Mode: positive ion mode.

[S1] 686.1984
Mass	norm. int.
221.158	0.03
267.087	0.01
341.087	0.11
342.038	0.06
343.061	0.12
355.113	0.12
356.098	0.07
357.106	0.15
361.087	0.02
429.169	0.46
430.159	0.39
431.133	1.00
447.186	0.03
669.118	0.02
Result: Likely siloxane background ion. A better scan would help confirm this. (p = 0.93). Retention time: 61.3 min.

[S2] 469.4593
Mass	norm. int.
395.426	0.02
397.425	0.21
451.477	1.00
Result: Tentative composition C30H61O3+. Some main peaks are unassigned, so the spectrum may be mixed. Retention time: 61.3 min.

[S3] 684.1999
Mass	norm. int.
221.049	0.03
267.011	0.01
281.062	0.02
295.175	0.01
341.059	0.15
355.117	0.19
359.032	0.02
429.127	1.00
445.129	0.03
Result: Likely siloxane background ion. A better scan would help confirm this. (p = 0.93). Retention time: 61.3 min.

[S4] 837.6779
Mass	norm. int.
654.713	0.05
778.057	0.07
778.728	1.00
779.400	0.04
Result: The ion is C47H95N2NaO6P+. A better scan would help confirm this. Some main peaks are unassigned, so the spectrum may be mixed. Retention time: 61.7 min.

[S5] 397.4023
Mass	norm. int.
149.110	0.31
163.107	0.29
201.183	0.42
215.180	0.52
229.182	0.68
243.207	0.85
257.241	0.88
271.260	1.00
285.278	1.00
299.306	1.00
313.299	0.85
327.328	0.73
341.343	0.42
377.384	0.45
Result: Tentative composition C26H53O2+. Some main peaks are unassigned, so the spectrum may be mixed. Retention time: 61.2 min.

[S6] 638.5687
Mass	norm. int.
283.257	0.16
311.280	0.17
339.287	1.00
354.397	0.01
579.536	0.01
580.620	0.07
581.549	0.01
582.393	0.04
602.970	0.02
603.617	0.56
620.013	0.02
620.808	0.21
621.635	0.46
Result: The ion is C39H76NO5+. A better scan would help confirm this. Some main peaks are unassigned, so the spectrum may be mixed. Retention time: 61.7 min.

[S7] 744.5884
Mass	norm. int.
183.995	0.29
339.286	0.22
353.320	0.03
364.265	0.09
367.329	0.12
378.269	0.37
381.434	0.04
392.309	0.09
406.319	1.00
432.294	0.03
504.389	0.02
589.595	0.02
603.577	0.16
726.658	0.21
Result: Tentative composition C42H83NO7P+. Likely class: Glycerophospholipids. (p = 0.71). Retention time: 61.4 min.

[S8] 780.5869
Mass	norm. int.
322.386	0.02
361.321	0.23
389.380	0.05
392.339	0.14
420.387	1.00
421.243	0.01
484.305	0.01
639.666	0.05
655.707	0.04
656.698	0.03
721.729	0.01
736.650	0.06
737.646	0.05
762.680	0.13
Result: The ion is C45H83NO7P+. Likely class: Glycerophospholipids. A better scan would help confirm this. (p = 0.98). Retention time: 61.5 min.

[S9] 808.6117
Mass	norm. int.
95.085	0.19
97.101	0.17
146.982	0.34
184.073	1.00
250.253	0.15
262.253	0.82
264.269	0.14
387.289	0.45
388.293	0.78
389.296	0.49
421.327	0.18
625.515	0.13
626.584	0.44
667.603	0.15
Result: Small ions: 97.101 C7H13+, 95.085 C7H11+. Retention time: 61.4 min.

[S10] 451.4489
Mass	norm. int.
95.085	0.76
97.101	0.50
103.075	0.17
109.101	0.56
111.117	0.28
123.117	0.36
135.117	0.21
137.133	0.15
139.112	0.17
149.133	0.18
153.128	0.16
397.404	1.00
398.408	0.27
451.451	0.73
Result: Tentative composition C30H59O2+. This ion alone may not settle the call. (p = 0.67). Retention time: 61.2 min.
Peaks: 95.085 = C7H11+; 97.101 = C7H13+; 103.075 = C5H11O2+; 109.101 = C8H13+; 111.117 = C8H15+; 123.117 = C9H15+; 135.117 = C10H15+; 137.133 = C10H17+; 139.112 = C9H15O+; 149.133 = C11H17+; 153.128 = C10H17O+; 397.404 = C26H53O2+; 451.451 = C30H59O2+ precursor

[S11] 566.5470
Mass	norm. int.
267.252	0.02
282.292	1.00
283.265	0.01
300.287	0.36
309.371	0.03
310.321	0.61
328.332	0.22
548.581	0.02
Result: The ion is C36H72NO3+. Likely class: Fatty Acyls. A better scan would help confirm this. (p = 0.98). Retention time: 61.7 min.

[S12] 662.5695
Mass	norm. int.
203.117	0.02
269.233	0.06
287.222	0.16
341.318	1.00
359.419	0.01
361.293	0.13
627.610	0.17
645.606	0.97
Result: Tentative composition C41H76NO5+. Retention time: 61.7 min.

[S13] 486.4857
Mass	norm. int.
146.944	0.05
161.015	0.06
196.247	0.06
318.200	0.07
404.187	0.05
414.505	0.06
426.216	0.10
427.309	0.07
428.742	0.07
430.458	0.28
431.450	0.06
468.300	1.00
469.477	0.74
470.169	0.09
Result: Tentative composition C30H64NO3+. Retention time: 61.3 min.

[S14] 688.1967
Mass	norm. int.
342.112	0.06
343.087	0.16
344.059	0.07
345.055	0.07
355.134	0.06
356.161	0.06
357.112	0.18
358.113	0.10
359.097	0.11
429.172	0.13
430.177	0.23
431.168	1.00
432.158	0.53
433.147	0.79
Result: Ranked ion formulas (unconfirmed): C34H35NNaO13+ 0.20. Retention time: 61.3 min.

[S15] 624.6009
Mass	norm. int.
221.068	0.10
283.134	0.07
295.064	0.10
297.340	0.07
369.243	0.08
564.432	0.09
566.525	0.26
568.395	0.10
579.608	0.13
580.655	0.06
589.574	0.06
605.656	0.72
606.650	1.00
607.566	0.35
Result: Likely siloxane background ion. A better scan would help confirm this. (p = 0.93). Retention time: 61.7 min.

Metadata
Sample origin: Homo sapiens
Mass spectrometer: LTQ Orbitrap Velos
Time: 12 hours
Material: Calu-3 2B4 cells
Treatment: MERS-CoV delta16 mutant infection
Method: lipidomics, positive mode
Data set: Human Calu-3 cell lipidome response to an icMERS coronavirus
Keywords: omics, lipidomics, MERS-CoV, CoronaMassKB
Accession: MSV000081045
